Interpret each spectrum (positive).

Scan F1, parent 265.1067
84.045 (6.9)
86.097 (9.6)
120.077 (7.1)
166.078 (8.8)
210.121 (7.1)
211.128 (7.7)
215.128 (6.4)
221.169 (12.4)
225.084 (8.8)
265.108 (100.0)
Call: Fragments with one fitting formula: 86.097 C5H12N+, 84.045 C4H6NO+. Elutes at 207 s.

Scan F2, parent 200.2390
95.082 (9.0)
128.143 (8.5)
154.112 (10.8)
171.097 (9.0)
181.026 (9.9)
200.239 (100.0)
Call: Best ion formula, uncertain: C13H30N+. A better scan would help confirm this. Elutes at 579 s.

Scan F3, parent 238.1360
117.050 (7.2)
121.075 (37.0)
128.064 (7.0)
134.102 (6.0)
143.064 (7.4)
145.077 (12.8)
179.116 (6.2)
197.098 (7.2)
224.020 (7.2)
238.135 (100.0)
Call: Candidate ion formulas, none certain: C12H20N3S+ 0.36; C15H16N3+ 0.25. Elutes at 193 s.

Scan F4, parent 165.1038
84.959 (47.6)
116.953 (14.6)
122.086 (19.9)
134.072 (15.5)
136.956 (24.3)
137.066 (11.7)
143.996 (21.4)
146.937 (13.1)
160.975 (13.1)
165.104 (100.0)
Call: Best ion formula, uncertain: C9H13N2O+. A better scan would help confirm this. Some main peaks are unassigned, so the spectrum may be mixed. Elutes at 660 s.

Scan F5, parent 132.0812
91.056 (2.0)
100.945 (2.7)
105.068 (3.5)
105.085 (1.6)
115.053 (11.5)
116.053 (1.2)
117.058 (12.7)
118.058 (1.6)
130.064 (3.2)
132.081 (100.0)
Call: Ion formula C9H10N+; adduct and structure open. A better scan would help confirm this. Elutes at 53 s.

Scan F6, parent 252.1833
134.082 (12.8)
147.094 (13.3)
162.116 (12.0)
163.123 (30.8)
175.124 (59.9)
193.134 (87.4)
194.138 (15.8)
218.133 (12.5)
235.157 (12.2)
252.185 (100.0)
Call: Likely formula C12H21N5O ([M+H]+, ion C12H22N5O+). Confidence 0.89. Elutes at 67 s.
Assigned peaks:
  252.185 C12H22N5O+ (precursor)
  235.157 C12H19N4O+ (loss of NH3)
  193.134 C11H17N2O+ (loss of CH5N3)
  175.124 C11H15N2+ (loss of CH7N3O)
  163.123 C10H15N2+ (loss of C2H7N3O)
  147.094 C9H11N2+ (loss of C3H11N3O)

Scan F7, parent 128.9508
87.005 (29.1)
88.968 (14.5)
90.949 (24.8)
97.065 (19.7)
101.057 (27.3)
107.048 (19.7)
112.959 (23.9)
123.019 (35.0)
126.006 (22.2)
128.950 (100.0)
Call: Best ion formula, uncertain: C2H3Cl2O2+. A better scan would help confirm this. Some main peaks are unassigned, so the spectrum may be mixed. Elutes at 622 s.

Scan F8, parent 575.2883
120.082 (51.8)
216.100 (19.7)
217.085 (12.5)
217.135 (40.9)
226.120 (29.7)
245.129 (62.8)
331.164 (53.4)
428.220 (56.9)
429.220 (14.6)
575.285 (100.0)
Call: [M+H]+ of C27H38N6O8; probably NC(=O)CCC(NC(=O)C1CCCN1C(=O)C1CCCN1C(=O)C(N)Cc1ccccc1)C(=O)NC(CO)C(=O)O or a near isomer. Likely class: Polypeptides. Confidence 0.75. Elutes at 105 s.
Ranked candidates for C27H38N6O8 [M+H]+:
  NC(=O)CCC(NC(=O)C1CCCN1C(=O)C1CCCN1C(=O)C(N)Cc1ccccc1)C(=O)NC(CO)C(=O)O 0.75
  not listed 0.25
Assigned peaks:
  575.285 C27H39N6O8+ (precursor)
  245.129 C14H17N2O2+
  226.120 C10H16N3O3+
  217.135 C13H17N2O+
  216.100 C8H14N3O4+
  120.082 C8H10N+

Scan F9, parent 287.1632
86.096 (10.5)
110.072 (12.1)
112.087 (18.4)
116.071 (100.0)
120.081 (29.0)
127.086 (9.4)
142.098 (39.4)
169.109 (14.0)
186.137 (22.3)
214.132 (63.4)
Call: Fragments with one fitting formula: 116.071 C5H10NO2+, 86.096 C5H12N+. Elutes at 140 s.

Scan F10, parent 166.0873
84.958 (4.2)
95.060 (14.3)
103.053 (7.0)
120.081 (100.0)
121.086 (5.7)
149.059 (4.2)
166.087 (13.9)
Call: Ion formula C9H12NO2+; adduct and structure open. A better scan would help confirm this. Confidence 0.96. Elutes at 35 s.
Assigned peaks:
  166.087 C9H12NO2+ (precursor)
  149.059 C9H9O2+ (loss of NH3)
  120.081 C8H10N+ (loss of CH2O2)

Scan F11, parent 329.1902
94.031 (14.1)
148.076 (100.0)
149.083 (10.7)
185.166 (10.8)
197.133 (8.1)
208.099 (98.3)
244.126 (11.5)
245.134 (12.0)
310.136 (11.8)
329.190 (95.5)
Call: Candidate ion formulas, none certain: C16H29N2O3S+ 0.21. Elutes at 215 s.

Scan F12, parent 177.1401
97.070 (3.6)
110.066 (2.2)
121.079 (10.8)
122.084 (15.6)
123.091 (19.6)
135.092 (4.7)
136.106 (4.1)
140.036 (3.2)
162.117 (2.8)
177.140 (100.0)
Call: Best ion formula, uncertain: C11H17N2+. Confidence 0.60. Elutes at 76 s.
Assigned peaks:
  177.140 C11H17N2+ (precursor)
  135.092 C8H11N2+ (loss of C3H6)
  123.091 C7H11N2+ (loss of C4H6)

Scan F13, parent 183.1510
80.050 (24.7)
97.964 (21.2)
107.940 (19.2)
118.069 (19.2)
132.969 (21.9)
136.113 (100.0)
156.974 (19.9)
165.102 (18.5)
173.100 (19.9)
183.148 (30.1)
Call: Best ion formula, uncertain: C10H19N2O+. Possibly formed in the source. Elutes at 201 s.

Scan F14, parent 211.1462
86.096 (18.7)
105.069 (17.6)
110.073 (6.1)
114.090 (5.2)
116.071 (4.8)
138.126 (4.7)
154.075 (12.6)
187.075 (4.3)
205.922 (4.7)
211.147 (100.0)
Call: Tentatively Cyclo(proline-leucine), CC(C)CC1NC(=O)C2CCCN2C1=O or a related isomer (C11H18N2O2, [M+H]+). A better scan would help confirm this. Confidence 0.52. Elutes at 103 s.
Ranked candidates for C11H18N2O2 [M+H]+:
  Cyclo(proline-leucine), CC(C)CC1NC(=O)C2CCCN2C1=O 0.52
  not listed 0.48
Assigned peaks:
  211.147 C11H19N2O2+ (precursor)
  116.071 C5H10NO2+ (loss of C6H9N)
  114.090 C6H12NO+ (loss of C5H7NO)
  105.069 C8H9+ (loss of C3H10N2O2)
  86.096 C5H12N+ (loss of C6H7NO2)

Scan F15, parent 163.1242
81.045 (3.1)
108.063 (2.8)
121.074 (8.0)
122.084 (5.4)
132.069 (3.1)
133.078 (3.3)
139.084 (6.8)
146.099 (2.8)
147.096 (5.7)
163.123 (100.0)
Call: Ion formula C10H15N2+; adduct and structure open. Possibly formed in the source. Elutes at 98 s.

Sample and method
Species: Staphylococcus simulans
Instrument: maXis 4G
This injection: medium: tryptic soy broth; material: culture supernatant; extract: solid-phase extraction, methanol eluate
Project: AMG Bloom Attack
Repository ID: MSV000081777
